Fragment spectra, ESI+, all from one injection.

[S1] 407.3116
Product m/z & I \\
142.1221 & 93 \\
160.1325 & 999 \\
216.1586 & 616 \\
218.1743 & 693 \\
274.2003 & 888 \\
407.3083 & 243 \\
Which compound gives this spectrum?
By mass alone: 160.1325 C8H18NO2+, 142.1221 C8H16NO+. Tentative formulas, best first: C20H43N2O6+ 0.82. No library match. It comes off at 331 s.

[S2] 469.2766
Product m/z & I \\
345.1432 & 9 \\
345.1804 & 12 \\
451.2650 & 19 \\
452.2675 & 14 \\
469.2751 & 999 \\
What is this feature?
Mass differences fit H2O to 451.2650. [M+H]+ of C21H36N6O6, probably O=C(O)CCCCCNc1nc(NCCCCCC(=O)O)nc(NCCCCCC(=O)O)n1. (p = 0.83). It comes off at 345 s.

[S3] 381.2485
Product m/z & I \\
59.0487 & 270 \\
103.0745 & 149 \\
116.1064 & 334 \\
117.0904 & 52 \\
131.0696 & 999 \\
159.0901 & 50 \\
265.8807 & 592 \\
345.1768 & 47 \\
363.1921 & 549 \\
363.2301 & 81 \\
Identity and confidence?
Best ion formula, uncertain: C18H37O8+. It comes off at 348 s.

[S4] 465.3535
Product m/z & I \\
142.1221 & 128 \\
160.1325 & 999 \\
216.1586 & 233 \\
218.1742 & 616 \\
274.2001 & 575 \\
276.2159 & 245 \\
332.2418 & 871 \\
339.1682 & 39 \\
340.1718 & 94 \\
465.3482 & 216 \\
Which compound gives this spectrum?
By mass alone: 160.1325 C8H18NO2+, 142.1221 C8H16NO+. Tentative formulas, best first: C23H49N2O7+ 0.82. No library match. It comes off at 357 s.

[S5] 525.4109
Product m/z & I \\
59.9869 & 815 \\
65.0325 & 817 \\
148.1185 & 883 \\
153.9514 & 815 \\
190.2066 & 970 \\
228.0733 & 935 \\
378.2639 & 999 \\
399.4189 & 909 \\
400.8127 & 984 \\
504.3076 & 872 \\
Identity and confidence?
Best ion formula, uncertain: C26H57N2O8+. A better scan would help confirm this. It comes off at 366 s.

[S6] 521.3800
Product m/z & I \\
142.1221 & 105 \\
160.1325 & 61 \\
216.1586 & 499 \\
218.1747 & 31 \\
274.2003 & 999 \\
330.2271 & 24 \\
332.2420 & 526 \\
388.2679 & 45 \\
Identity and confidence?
By mass alone: 160.1325 C8H18NO2+, 142.1221 C8H16NO+. Tentative formulas, best first: C26H53N2O8+ 0.74. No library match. It comes off at 367 s.

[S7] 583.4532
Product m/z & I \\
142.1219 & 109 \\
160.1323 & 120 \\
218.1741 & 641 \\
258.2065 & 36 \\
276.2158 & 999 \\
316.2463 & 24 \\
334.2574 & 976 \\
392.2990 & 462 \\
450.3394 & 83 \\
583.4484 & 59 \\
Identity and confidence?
By mass alone: 160.1323 C8H18NO2+, 142.1219 C8H16NO+. Tentative formulas, best first: C29H63N2O9+ 0.20. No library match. It comes off at 391 s.

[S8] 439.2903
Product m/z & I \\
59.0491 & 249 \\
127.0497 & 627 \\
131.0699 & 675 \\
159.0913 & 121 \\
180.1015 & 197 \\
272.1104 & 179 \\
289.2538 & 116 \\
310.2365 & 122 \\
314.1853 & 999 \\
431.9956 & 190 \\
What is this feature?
Ion formula C21H43O9+; adduct and structure open. This ion alone may not settle the call. It comes off at 393 s.

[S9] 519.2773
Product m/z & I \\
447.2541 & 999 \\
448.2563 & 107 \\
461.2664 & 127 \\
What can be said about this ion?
Likely formula C23H44O11 ([M+Na]+, ion C23H44NaO11+). This ion alone may not settle the call. (p = 0.84). It comes off at 406 s.

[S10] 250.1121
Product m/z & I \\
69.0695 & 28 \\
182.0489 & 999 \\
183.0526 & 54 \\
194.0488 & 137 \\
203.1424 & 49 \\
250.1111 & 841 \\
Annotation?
Mass differences fit C4H8 to 194.0488, C5H8 to 182.0489. [M+H]+ of C11H15N5S; best candidate, uncertain: N-(3-methylbut-2-enyl)-2-methylsulfanyl-7H-purin-6-amine, CSc1nc(NCC=C(C)C)c2[nH]cnc2n1. (p = 0.61). It comes off at 406 s.
Ranked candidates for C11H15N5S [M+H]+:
- N-(3-methylbut-2-enyl)-2-methylsulfanyl-7H-purin-6-amine, CSc1nc(NCC=C(C)C)c2[nH]cnc2n1: 61%
- something else: 39%

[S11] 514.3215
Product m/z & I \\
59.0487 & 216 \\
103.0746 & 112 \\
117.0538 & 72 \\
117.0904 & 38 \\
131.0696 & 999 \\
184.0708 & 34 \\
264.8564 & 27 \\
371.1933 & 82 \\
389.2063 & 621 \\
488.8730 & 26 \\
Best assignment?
Likely formula C23H44O11 ([M+NH4]+, ion C23H48NO11+). (p = 0.83). It comes off at 408 s.

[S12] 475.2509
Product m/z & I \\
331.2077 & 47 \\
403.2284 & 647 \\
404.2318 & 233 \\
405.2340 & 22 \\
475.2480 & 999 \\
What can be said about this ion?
Tentative formulas, best first: C27H39O5S+ 0.28. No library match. It comes off at 412 s.

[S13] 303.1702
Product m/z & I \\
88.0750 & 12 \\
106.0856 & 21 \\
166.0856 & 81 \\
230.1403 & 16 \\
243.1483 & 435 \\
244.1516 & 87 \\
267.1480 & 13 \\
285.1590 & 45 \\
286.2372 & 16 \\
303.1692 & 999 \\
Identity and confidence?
Mass differences fit H2O to 285.1590, C2H4O2 to 243.1483. Tentatively CCC1=C(C)C(=O)NC1=Cc1[nH]c(C)c(CCC(=O)O)c1C or a related isomer (C17H22N2O3, [M+H]+). Likely class: Tetrapyrroles and derivatives. (p = 0.51). It comes off at 413 s.
Ranked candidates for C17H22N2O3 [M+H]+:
- CCC1=C(C)C(=O)NC1=Cc1[nH]c(C)c(CCC(=O)O)c1C: 29%
- CCC1=C(CC)C(=Cc2[nH]cc(CCC(=O)O)c2C)NC1=O: 5%
- CCC1=C(C)C(=O)NC1=Cc1cc(C)c(CCCC(=O)O)[nH]1: 4%
- something else: 62%

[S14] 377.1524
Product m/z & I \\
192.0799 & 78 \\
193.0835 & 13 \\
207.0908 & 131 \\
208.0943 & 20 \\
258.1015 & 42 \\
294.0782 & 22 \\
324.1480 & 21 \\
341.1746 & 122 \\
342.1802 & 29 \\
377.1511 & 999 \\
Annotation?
Mass differences fit HCl to 341.1746. Best ion formula, uncertain: C22H22ClN4+. (p = 0.57). It comes off at 416 s.

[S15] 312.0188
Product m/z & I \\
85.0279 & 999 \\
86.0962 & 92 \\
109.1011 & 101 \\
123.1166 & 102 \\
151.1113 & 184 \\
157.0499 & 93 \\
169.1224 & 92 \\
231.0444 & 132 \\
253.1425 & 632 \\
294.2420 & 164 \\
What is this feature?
Ion formula C14H12Cl2NO3+; adduct and structure open. A better scan would help confirm this. It comes off at 434 s.

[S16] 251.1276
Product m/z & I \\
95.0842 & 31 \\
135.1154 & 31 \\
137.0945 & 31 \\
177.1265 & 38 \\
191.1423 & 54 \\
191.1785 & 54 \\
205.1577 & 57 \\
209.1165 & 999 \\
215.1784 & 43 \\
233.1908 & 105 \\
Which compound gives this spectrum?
Mass differences fit C2H2O to 209.1165. Likely formula C14H18O4 ([M+H]+, ion C14H19O4+). (p = 0.79). It comes off at 484 s.

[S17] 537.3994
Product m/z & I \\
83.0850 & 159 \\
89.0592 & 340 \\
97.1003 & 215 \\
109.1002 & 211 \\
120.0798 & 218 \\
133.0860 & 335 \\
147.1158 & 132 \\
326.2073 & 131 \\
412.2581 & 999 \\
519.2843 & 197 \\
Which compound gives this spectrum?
By mass alone: 120.0798 C8H10N+, 109.1002 C8H13+, 97.1003 C7H13+, 89.0592 C4H9O2+, 83.0850 C6H11+. Formula: undetermined. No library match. It comes off at 494 s.

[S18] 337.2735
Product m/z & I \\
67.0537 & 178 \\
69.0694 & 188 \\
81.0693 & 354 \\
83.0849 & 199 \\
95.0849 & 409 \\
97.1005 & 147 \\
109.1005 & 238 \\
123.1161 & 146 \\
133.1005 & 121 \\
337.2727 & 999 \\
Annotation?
A weak lead: MG 18:2, C21H38O4, [M+H-H2O]+. (p = 0.58). It comes off at 535 s.

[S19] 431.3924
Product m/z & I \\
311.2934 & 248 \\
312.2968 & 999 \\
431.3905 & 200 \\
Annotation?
Ion formula C25H52NO4+; adduct and structure open. What was isolated is the M+1 isotope of that ion. It comes off at 577 s.

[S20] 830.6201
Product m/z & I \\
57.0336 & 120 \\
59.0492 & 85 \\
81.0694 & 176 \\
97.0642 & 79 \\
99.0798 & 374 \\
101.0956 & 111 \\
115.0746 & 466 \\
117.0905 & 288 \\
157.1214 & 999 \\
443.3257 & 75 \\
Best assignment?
Best ion formula, uncertain: C42H88NO14+. (p = 0.63). It comes off at 624 s.
Ranked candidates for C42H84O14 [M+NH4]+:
- C=CCOCC(C)OCC(C)OCC(C)OCC(C)OCC(C)OCC(C)OCC(C)OCC(C)OCC(C)OCC(C)OCC(C)OCC(C)OCC(C)O (in silico): 15%
- something else: 85%

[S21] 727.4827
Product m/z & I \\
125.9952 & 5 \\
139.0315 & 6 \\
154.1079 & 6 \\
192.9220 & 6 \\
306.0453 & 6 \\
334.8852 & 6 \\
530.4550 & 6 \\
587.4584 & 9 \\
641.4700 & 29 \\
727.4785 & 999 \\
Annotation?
Best ion formula, uncertain: C45H69NaO4P+. This ion alone may not settle the call. It comes off at 824 s.

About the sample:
Source given for the study: environmental samples
Acquired on: LTQ Orbitrap Elite
Method: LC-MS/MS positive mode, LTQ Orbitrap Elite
Material: seawater or river water
Extract: PPL solid-phase extraction
Site: Tijuana River
Setting: river water (Tijuana River)
Latitude and longitude as deposited: 32.55 N, 117.08 W
Data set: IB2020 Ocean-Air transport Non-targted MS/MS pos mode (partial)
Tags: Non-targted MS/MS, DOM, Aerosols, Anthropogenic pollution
